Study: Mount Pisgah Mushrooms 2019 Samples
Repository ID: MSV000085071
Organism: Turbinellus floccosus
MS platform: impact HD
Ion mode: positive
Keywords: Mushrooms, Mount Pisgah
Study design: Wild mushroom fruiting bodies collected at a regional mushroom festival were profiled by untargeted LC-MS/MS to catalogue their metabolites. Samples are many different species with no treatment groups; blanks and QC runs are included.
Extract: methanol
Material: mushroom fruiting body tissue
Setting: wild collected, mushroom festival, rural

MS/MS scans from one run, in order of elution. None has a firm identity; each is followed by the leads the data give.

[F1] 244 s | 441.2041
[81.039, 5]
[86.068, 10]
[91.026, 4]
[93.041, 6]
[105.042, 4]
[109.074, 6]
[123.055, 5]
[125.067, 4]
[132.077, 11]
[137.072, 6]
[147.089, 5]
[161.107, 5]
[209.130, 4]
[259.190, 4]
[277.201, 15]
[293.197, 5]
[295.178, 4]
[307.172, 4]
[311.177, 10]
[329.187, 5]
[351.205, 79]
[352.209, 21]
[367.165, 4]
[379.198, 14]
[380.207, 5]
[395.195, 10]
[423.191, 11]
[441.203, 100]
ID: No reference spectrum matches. Formula: undetermined. Losses from the precursor: H2O to 423.191. By mass alone: 161.107 C10H13N2+.

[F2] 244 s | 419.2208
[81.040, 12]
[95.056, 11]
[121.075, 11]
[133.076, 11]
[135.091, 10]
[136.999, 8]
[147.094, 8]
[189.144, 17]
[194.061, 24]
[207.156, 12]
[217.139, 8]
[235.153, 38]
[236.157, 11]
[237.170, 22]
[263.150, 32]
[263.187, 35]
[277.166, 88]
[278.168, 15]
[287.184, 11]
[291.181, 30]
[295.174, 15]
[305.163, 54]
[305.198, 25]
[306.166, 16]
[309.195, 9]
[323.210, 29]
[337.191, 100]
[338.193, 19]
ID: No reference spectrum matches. Formula: undetermined. By mass alone: 133.076 C8H9N2+.

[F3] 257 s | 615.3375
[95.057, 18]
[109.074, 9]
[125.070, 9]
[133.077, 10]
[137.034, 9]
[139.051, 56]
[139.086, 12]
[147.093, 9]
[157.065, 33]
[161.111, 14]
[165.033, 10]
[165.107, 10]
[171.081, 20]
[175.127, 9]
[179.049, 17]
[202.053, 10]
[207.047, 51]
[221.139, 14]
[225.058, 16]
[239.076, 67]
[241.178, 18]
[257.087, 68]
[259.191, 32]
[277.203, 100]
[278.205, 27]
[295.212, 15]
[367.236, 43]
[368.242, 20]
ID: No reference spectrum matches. Formula: undetermined. By mass alone: 137.034 C6H5N2O2+.

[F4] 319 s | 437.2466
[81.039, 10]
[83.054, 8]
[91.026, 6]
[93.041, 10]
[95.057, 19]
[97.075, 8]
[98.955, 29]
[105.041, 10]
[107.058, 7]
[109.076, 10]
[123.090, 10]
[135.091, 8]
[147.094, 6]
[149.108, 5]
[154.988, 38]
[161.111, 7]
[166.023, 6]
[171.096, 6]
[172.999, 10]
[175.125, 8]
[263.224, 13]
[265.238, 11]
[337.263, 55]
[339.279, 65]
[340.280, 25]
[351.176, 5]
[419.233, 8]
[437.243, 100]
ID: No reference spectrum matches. Formula: undetermined. By mass alone: 149.108 C9H13N2+, 135.091 C8H11N2+, 109.076 C6H9N2+.

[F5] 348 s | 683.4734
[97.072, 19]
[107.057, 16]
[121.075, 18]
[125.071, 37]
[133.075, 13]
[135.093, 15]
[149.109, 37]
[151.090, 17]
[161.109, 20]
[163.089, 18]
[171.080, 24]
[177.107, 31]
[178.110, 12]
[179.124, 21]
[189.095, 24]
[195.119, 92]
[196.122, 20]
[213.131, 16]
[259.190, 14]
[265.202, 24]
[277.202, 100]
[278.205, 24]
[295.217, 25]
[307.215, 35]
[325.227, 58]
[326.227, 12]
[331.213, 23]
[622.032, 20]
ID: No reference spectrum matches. Formula: undetermined. By mass alone: 133.075 C8H9N2+, 125.071 C6H9N2O+, 121.075 C7H9N2+.

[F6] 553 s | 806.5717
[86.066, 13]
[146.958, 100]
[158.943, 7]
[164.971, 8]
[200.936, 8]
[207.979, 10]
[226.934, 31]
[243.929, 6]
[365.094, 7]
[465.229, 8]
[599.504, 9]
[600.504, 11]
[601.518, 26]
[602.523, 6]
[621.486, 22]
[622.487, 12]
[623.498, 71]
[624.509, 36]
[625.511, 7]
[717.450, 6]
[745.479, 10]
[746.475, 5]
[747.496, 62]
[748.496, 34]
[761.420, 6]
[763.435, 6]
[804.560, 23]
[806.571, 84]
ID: Best ion formula, uncertain: C46H81NO8P+.
